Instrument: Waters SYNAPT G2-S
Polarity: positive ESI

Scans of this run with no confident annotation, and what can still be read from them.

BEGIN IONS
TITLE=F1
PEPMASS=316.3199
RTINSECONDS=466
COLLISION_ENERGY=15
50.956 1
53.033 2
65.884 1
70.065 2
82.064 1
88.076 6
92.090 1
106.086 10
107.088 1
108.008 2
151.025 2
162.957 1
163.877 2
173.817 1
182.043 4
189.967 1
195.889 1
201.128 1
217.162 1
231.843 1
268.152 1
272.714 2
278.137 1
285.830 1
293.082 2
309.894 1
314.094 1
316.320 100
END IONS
Ion formula probably C19H42NO2+.

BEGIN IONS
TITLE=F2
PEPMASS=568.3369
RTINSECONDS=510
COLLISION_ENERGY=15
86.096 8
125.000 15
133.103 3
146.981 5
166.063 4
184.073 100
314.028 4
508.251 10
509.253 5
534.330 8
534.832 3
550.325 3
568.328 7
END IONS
Likely the lipid LPC 22:6 (C30H50NO7P, [M+H]+).
Fragment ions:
- 184.073 = C5H15NO4P+
- 166.063 = C5H13NO3P+
- 125.000 = C2H6O4P+
- 86.096 = C5H12N+

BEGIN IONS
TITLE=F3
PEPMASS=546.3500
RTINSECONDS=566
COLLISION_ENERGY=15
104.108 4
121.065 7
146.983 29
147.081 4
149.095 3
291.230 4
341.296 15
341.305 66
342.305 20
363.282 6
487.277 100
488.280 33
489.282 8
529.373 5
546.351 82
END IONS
A weak lead: LPC 18:0, C26H54NO7P, [M+Na]+.
Fragment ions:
- 546.351 = precursor
- 487.277 = C23H45NaO7P+ (loss of C3H9N)
- 341.305 = C21H41O3+
- 146.983 = C2H5NaO4P+
- 121.065 = C8H9O+

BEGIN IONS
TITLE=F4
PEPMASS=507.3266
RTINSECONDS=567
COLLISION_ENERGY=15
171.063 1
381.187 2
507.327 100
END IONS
Likely formula C27H48O7 ([M+Na]+, ion C27H48NaO7+). A better scan would help confirm this.
Candidates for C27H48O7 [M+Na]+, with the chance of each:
- CCCCCCC(C)(C)c1ccc(OCCOCCOCCOCCOCCOCCO)cc1 (13%)
- CCC(C)(CC(C)(C)C)c1ccc(OCCOCCOCCOCCOCCOCCO)cc1 (in silico) (3%)
- not listed (84%)
Fragment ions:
- 507.327 = precursor
- 381.187 = C18H30NaO7+
- 171.063 = C6H12NaO4+

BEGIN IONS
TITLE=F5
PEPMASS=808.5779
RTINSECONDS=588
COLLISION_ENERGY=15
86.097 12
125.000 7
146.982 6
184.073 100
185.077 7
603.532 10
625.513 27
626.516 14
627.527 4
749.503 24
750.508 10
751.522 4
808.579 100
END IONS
Ion formula probably C44H84NNaO8P+. Class: Glycerophospholipids. A better scan would help confirm this. The spectrum may be mixed.
Fragment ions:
- 808.579 = precursor
- 146.982 = C2H5NaO4P+
- 86.097 = C5H12N+

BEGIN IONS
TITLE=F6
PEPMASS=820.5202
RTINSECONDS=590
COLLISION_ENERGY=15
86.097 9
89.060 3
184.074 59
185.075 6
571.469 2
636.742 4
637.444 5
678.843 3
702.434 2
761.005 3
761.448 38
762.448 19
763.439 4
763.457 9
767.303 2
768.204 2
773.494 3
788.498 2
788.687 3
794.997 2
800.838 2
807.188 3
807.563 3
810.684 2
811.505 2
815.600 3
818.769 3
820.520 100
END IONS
Ion formula probably C42H81KNNaO8P+. This ion alone may not settle the call. The spectrum may be mixed.
Fragment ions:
- 820.520 = precursor
- 762.448 = C38H71KNNaO8P+ (loss of C4H10)
- 761.448 = C39H72KNaO8P+ (loss of C3H9N)
- 86.097 = C5H12N+

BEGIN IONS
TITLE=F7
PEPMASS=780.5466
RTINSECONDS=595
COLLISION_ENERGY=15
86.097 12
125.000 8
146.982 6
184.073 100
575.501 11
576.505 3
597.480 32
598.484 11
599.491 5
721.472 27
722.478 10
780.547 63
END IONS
Ion formula probably C42H80NNaO8P+. Class: Glycerophospholipids.
Fragment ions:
- 780.547 = precursor
- 146.982 = C2H5NaO4P+
- 86.097 = C5H12N+

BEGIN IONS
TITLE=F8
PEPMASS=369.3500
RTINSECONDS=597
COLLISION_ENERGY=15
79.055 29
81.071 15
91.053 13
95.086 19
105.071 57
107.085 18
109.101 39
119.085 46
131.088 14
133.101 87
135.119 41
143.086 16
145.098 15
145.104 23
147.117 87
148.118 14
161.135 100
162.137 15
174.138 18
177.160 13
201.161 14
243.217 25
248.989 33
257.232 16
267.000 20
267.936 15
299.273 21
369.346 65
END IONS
No formula scored well. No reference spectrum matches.
